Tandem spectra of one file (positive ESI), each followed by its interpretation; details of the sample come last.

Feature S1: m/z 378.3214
67.055 18 C5H7+
72.081 14
81.070 38 C6H9+
83.086 15 C6H11+
95.086 37 C7H11+
97.065 16 C6H9O+
99.080 16 C6H11O+
107.086 18 C8H11+
109.101 30 C8H13+
121.101 15 C9H13+
125.096 16 C8H13O+
279.232 100 C18H31O2+ loss of C2H13NO3
280.236 21
297.242 37 C18H33O3+ loss of C2H11NO2
What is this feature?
Ion C20H44NO5+, likely [M+NH4]+ of C20H40O5; structure open. Estimated probability 0.79. Observed at 4.0 min.

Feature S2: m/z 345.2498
70.065 17 C4H8N+
72.081 82 C4H10N+
84.081 65 C5H10N+
86.097 47 C5H12N+
116.071 28 C5H10NO2+
129.102 100 C6H13N2O+
130.050 19 C5H8NO3+
147.077 22 C5H11N2O3+ loss of C11H22N2O
152.057 17
171.149 45 C9H19N2O+ loss of C7H14N2O3
173.129 14 C8H17N2O2+ loss of C8H16N2O2
185.165 16 C10H21N2O+ loss of C6H12N2O3
199.145 17 C10H19N2O2+ loss of C6H14N2O2
345.250 15 C16H33N4O4+ precursor
Best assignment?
[M+H]+ of C16H32N4O4; a weak lead is Lys-Val-Val, CC(C)C(NC(=O)C(NC(=O)C(N)CCCCN)C(C)C)C(=O)O or something close to it. Estimated probability 0.52. Observed at 0.4 min.
Structure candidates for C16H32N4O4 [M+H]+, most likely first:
Lys-Val-Val, CC(C)C(NC(=O)C(NC(=O)C(N)CCCCN)C(C)C)C(=O)O: 44%
none of these: 56%

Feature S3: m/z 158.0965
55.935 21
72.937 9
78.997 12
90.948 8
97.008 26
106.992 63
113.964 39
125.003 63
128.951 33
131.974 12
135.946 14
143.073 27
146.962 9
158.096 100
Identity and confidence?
The ion is C11H12N+. May be an in-source fragment. Some main peaks are unassigned, so the spectrum may be mixed. Observed at 2.3 min.

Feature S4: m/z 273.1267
70.065 20 C4H8N+
72.081 32 C4H10N+
84.081 16 C5H10N+ loss of C7H11NO3S
86.097 24 C5H12N+ loss of C7H9NO3S
87.044 11 C4H7O2+ loss of C8H14N2OS
116.071 63 C5H10NO2+ loss of C7H11NOS
117.074 10
128.071 9 C6H10NO2+ loss of C6H11NOS
129.102 33 C6H13N2O+ loss of C6H8O2S
157.097 12 C7H13N2O2+ loss of C5H8OS
165.055 9 C9H9O3+ loss of C3H12N2S
192.066 7
255.134 12
273.127 100 C12H21N2O3S+ precursor
Annotation?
Tentative composition C12H21N2O3S+. Estimated probability 0.53. Observed at 1.1 min.

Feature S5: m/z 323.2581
69.070 31 C5H9+
81.070 77 C6H9+
83.086 30 C6H11+
93.070 27 C7H9+
95.086 71 C7H11+
99.080 38 C6H11O+
107.086 38 C8H11+
109.101 41 C8H13+
121.101 53 C9H13+
123.117 26 C9H15+
135.117 29 C10H15+ loss of C10H20O3
163.148 42 C12H19+ loss of C8H16O3
179.086 100
207.117 43
What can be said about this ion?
The ion is C20H35O3+. Estimated probability 1.00. Observed at 5.4 min.

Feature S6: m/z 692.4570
71.086 20 C5H11+
85.101 14 C6H13+
87.044 36 C4H7O2+
89.060 26 C4H9O2+
90.977 10
91.889 11
103.039 100 C4H7O3+
121.065 14 C8H9O+
131.070 17 C6H11O3+
133.086 13 C6H13O3+
291.231 17 C19H31O2+
516.831 8
603.596 8
618.403 8
Identity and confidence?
[M+NH4]+ of C35H62O12; a weak lead is CCCCCCCCCc1ccc(OCCOCCOCCOCCOCCOCCOCCOCCOCCOCC(=O)O)cc1 or something close to it. Estimated probability 0.52. Observed at 5.8 min.
Structure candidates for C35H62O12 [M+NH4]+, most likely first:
CCCCCCCCCc1ccc(OCCOCCOCCOCCOCCOCCOCCOCCOCCOCC(=O)O)cc1: 42%
CCC(C)CCC(CC)c1ccc(OCCOCCOCCOCCOCCOCCOCCOCCOCCOCC(=O)O)cc1: 6%
none of these: 52%

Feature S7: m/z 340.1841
70.065 24 C4H8N+
72.081 20 C4H10N+
84.081 28 C5H10N+
86.097 39 C5H12N+
116.071 24 C5H10NO2+
132.102 12 C6H14NO2+
164.071 15 C9H10NO2+ loss of C5H17N2NaO3
180.066 14 C9H10NO3+ loss of C5H17N2NaO2
182.082 10 C9H12NO3+ loss of C5H15N2NaO2
211.106 10 C8H16N2NaO3+ loss of C6H11NO2
227.100 21 C8H16N2NaO4+ loss of C6H11NO
241.116 36 C9H18N2NaO4+ loss of C5H9NO
323.161 18
340.184 100 C14H27N3NaO5+ precursor
Best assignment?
Ion C14H27N3NaO5+, likely [M+Na]+ of C14H27N3O5; structure open. This ion alone may not settle the call. Estimated probability 0.74. Observed at 2.1 min.

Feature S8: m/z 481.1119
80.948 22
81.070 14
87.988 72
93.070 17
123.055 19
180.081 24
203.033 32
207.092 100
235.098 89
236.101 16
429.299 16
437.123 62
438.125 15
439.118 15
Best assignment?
Precursor loses CO2 to 437.123. Small ions: 123.055 C6H7N2O+, 93.070 C7H9+, 81.070 C6H9+. Observed at 4.3 min.

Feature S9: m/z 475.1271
73.029 22 C3H5O2+
80.054 9
81.070 9 C6H9+
87.044 14 C4H7O2+
89.060 55
91.888 12
133.086 30
177.112 13
180.102 100
181.106 13
206.082 9 C11H12NO3+
374.116 52 C19H18ClN5Na+ loss of C3H3NO3
375.119 13
378.315 13
What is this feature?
Ion C22H21ClN6NaO3+, likely [M+Na]+ of C22H21ClN6O3; structure open. This ion alone may not settle the call. Estimated probability 0.78. Observed at 3.5 min.

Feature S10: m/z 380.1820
70.065 5 C4H8N+
72.081 55 C4H10N+
84.081 6 C5H10N+
86.097 4 C5H12N+
120.081 100 C8H10N+
121.084 7
173.129 4 C8H17N2O2+
219.149 48 C13H19N2O+ loss of C5H7NO5
220.153 5
223.156 4
247.144 16 C14H19N2O2+ loss of C4H7NO4
281.113 12 C13H17N2O5+ loss of C5H9NO
282.117 4
362.971 4
What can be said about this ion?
[M+H]+ of C18H25N3O6; a weak lead is Val-Phe-Asp, CC(C)C(N)C(=O)NC(Cc1ccccc1)C(=O)NC(CC(=O)O)C(=O)O or something close to it. Estimated probability 0.62. Observed at 1.4 min.
Structure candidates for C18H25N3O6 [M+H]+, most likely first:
Val-Phe-Asp, CC(C)C(N)C(=O)NC(Cc1ccccc1)C(=O)NC(CC(=O)O)C(=O)O: 62%
none of these: 38%

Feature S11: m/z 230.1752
109.101 7 C8H13+ loss of C4H11NO3
130.065 8
144.081 4
154.123 34 C9H16NO+ loss of C3H8O2
158.096 45
168.081 9
172.133 100 C9H18NO2+ loss of C3H6O
173.137 11
188.071 17
214.086 17
230.175 6 C12H24NO3+ precursor
What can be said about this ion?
Ion C12H24NO3+, likely [M+H]+ of C12H23NO3; structure open. A better scan would help confirm this. Estimated probability 0.92. Observed at 2.4 min.

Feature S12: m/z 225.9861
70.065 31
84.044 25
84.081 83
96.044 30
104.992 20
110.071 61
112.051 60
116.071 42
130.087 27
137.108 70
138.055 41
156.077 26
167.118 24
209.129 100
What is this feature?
Not annotated. Observed at 0.2 min.

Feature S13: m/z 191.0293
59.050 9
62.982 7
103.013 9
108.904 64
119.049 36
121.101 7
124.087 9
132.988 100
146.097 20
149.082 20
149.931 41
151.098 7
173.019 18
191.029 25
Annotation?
Reads as inorganic or metal-containing ion. Estimated probability 0.80. Observed at 6.7 min.
